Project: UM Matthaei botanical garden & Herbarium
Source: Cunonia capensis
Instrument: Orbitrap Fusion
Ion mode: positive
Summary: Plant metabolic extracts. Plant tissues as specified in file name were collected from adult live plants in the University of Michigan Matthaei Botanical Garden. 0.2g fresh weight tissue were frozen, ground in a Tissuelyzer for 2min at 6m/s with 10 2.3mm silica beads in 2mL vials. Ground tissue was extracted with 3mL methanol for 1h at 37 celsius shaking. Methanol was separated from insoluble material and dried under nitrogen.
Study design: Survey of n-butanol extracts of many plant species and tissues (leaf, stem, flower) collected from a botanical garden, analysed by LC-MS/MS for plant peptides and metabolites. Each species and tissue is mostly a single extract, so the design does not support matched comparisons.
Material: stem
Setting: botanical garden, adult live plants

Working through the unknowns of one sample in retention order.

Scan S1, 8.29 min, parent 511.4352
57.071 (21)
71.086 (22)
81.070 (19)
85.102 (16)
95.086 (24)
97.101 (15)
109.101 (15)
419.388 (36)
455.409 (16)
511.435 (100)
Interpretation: Ion formula probably C31H59O5+. (p = 0.53)

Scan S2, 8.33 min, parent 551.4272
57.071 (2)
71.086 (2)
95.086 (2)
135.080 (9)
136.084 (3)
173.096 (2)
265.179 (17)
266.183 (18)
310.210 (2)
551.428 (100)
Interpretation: Low-mass fragments fit 135.080 C9H11O+, 95.086 C7H11+, 71.086 C5H11+. No formula scored well. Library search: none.

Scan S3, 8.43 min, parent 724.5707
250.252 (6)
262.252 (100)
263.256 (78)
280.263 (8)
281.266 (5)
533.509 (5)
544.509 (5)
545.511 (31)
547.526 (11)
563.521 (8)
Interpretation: Ion C42H78NO8+, likely [M+H]+ of C42H77NO8; structure open.
